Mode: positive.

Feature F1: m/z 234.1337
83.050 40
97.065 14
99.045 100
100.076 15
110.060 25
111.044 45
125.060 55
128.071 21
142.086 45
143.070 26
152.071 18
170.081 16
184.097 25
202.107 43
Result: [M+H]+ of C10H19NO5; a weak lead is N-(4-hydroxy-2,5-dimethoxy-6-methyloxan-3-yl)acetamide, COC1OC(C)C(OC)C(O)C1NC(C)=O or something close to it. Class: Organooxygen compounds. Confidence 0.51. tR 81 s.
Peaks:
83.050 = C5H7O+
97.065 = C6H9O+
99.045 = C5H7O2+
100.076 = C5H10NO+
110.060 = C6H8NO+
111.044 = C6H7O2+
125.060 = C7H9O2+
128.071 = C6H10NO2+
142.086 = C7H12NO2+ (loss of C3H8O3)
143.070 = C7H11O3+ (loss of C3H9NO2)
152.071 = C8H10NO2+ (loss of C2H10O3)
170.081 = C8H12NO3+ (loss of C2H8O2)
184.097 = C9H14NO3+ (loss of CH6O2)
202.107 = C9H16NO4+ (loss of CH4O)

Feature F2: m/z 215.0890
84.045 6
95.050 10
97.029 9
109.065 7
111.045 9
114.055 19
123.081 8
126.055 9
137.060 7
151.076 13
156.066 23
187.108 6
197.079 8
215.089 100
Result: Ion formula probably C8H16NaO5+. This scan alone may not settle the call. tR 81 s.

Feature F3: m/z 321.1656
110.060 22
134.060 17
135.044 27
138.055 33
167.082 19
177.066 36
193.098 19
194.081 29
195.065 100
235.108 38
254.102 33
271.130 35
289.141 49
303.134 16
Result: Likely formula C13H24N2O7 ([M+H]+, ion C13H25N2O7+). Confidence 0.89. tR 83 s.
Peaks:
110.060 = C6H8NO+
134.060 = C8H8NO+
135.044 = C8H7O2+
138.055 = C7H8NO2+
167.082 = C8H11N2O2+
193.098 = C10H13N2O2+
195.065 = C10H11O4+
235.108 = C12H15N2O3+ (loss of CH10O4)
254.102 = C12H16NO5+ (loss of CH9NO2)
271.130 = C12H19N2O5+ (loss of CH6O2)
289.141 = C12H21N2O6+ (loss of CH4O)

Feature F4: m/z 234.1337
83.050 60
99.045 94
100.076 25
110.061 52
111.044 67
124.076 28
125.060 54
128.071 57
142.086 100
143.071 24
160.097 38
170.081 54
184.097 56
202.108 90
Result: [M+H]+ of C10H19NO5; a weak lead is N-(4-hydroxy-2,5-dimethoxy-6-methyloxan-3-yl)acetamide, COC1OC(C)C(OC)C(O)C1NC(C)=O or something close to it. Class: Organooxygen compounds. Confidence 0.51. tR 87 s.
Peaks:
83.050 = C5H7O+
99.045 = C5H7O2+
100.076 = C5H10NO+
110.061 = C6H8NO+
111.044 = C6H7O2+
124.076 = C7H10NO+
125.060 = C7H9O2+
128.071 = C6H10NO2+
142.086 = C7H12NO2+ (loss of C3H8O3)
143.071 = C7H11O3+ (loss of C3H9NO2)
160.097 = C7H14NO3+ (loss of C3H6O2)
170.081 = C8H12NO3+ (loss of C2H8O2)
184.097 = C9H14NO3+ (loss of CH6O2)
202.108 = C9H16NO4+ (loss of CH4O)

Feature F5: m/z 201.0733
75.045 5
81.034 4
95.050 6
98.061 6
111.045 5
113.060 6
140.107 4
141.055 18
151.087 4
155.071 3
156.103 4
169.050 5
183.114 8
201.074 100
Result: Ion formula probably C7H14NaO5+. This scan alone may not settle the call. tR 87 s.

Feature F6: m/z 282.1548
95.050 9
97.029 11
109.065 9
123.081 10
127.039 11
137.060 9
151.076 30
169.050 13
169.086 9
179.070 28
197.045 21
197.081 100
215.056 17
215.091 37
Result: Ion formula probably C11H24NO7+. Confidence 0.76. tR 89 s.
Peaks:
95.050 = C6H7O+
97.029 = C5H5O2+
109.065 = C7H9O+
123.081 = C8H11O+
127.039 = C6H7O3+
137.060 = C8H9O2+
151.076 = C9H11O2+
169.050 = C8H9O4+
169.086 = C9H13O3+
179.070 = C10H11O3+
197.081 = C10H13O4+ (loss of CH11NO3)
215.091 = C10H15O5+ (loss of CH9NO2)

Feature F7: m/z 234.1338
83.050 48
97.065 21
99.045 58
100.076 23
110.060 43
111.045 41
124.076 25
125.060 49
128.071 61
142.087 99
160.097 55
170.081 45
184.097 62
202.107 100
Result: [M+H]+ of C10H19NO5; a weak lead is N-(4-hydroxy-2,5-dimethoxy-6-methyloxan-3-yl)acetamide, COC1OC(C)C(OC)C(O)C1NC(C)=O or something close to it. Class: Organooxygen compounds. Confidence 0.51. tR 93 s.
Peaks:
83.050 = C5H7O+
97.065 = C6H9O+
99.045 = C5H7O2+
100.076 = C5H10NO+
110.060 = C6H8NO+
111.045 = C6H7O2+
124.076 = C7H10NO+
125.060 = C7H9O2+
128.071 = C6H10NO2+
142.087 = C7H12NO2+ (loss of C3H8O3)
160.097 = C7H14NO3+ (loss of C3H6O2)
170.081 = C8H12NO3+ (loss of C2H8O2)
184.097 = C9H14NO3+ (loss of CH6O2)
202.107 = C9H16NO4+ (loss of CH4O)

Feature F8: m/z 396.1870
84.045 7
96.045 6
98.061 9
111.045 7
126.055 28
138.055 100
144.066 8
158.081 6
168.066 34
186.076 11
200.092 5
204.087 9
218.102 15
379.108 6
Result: [M+H]+ of C16H29NO10; a weak lead is COC1OC(C)C(OC2OC(CO)C(O)C(OC)C2NC(C)=O)C(O)C1O or something close to it. Class: Organooxygen compounds. Confidence 0.51. tR 96 s.
Peaks:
84.045 = C4H6NO+
96.045 = C5H6NO+
98.061 = C5H8NO+
111.045 = C6H7O2+
126.055 = C6H8NO2+
138.055 = C7H8NO2+
144.066 = C6H10NO3+
158.081 = C7H12NO3+
168.066 = C8H10NO3+
186.076 = C8H12NO4+
200.092 = C9H14NO4+
204.087 = C8H14NO5+
218.102 = C9H16NO5+

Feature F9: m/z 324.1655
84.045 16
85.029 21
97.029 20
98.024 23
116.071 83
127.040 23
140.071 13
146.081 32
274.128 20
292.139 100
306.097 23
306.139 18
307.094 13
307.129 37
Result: By mass alone: 146.081 C6H12NO3+, 127.040 C6H7O3+, 116.071 C5H10NO2+, 98.024 C4H4NO2+, 97.029 C5H5O2+, 85.029 C4H5O2+, 84.045 C4H6NO+. tR 98 s.

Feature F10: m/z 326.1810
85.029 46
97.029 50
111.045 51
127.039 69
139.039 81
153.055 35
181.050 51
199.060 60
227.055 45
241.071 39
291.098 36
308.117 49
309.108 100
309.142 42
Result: Ion formula probably C13H28NO8+. Another ion of the same compound would help confirm this. tR 99 s.

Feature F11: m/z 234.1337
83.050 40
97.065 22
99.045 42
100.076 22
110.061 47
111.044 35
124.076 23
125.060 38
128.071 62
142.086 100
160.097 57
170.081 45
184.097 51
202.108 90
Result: [M+H]+ of C10H19NO5; a weak lead is N-(4-hydroxy-2,5-dimethoxy-6-methyloxan-3-yl)acetamide, COC1OC(C)C(OC)C(O)C1NC(C)=O or something close to it. Class: Organooxygen compounds. Confidence 0.51. tR 99 s.
Peaks:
83.050 = C5H7O+
97.065 = C6H9O+
99.045 = C5H7O2+
100.076 = C5H10NO+
110.061 = C6H8NO+
111.044 = C6H7O2+
124.076 = C7H10NO+
125.060 = C7H9O2+
128.071 = C6H10NO2+
142.086 = C7H12NO2+ (loss of C3H8O3)
160.097 = C7H14NO3+ (loss of C3H6O2)
170.081 = C8H12NO3+ (loss of C2H8O2)
184.097 = C9H14NO3+ (loss of CH6O2)
202.108 = C9H16NO4+ (loss of CH4O)

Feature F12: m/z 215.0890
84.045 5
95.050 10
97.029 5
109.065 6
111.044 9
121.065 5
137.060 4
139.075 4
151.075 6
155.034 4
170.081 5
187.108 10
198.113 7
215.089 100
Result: Ion formula probably C8H16NaO5+. Confidence 0.76. tR 100 s.
Peaks:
95.050 = C6H7O+
97.029 = C5H5O2+
109.065 = C7H9O+
111.044 = C6H7O2+
121.065 = C8H9O+ (loss of H7NaO4)
137.060 = C8H9O2+ (loss of H7NaO3)
139.075 = C8H11O2+ (loss of H5NaO3)
215.089 = C8H16NaO5+ (precursor)

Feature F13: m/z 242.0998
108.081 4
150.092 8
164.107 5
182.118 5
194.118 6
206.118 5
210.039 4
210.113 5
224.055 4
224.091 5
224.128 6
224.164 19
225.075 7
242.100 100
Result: Composition C9H17NNaO5+; not identified further. Another ion of the same compound would help confirm this. tR 101 s.

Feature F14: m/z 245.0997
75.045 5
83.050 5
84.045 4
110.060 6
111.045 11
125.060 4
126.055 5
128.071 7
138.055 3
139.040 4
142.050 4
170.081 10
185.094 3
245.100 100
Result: Ion formula probably C9H18NaO6+. tR 103 s.

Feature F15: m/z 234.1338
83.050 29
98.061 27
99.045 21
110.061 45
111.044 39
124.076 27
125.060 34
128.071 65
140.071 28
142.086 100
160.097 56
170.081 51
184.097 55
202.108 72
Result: [M+H]+ of C10H19NO5; a weak lead is N-(4-hydroxy-2,5-dimethoxy-6-methyloxan-3-yl)acetamide, COC1OC(C)C(OC)C(O)C1NC(C)=O or something close to it. Class: Organooxygen compounds. Confidence 0.50. tR 105 s.
Peaks:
83.050 = C5H7O+
98.061 = C5H8NO+
99.045 = C5H7O2+
110.061 = C6H8NO+
111.044 = C6H7O2+
124.076 = C7H10NO+
125.060 = C7H9O2+
128.071 = C6H10NO2+
140.071 = C7H10NO2+ (loss of C3H10O3)
142.086 = C7H12NO2+ (loss of C3H8O3)
160.097 = C7H14NO3+ (loss of C3H6O2)
170.081 = C8H12NO3+ (loss of C2H8O2)
184.097 = C9H14NO3+ (loss of CH6O2)
202.108 = C9H16NO4+ (loss of CH4O)

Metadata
Source given for the study: environmental samples
MS platform: Q Exactive
Preparation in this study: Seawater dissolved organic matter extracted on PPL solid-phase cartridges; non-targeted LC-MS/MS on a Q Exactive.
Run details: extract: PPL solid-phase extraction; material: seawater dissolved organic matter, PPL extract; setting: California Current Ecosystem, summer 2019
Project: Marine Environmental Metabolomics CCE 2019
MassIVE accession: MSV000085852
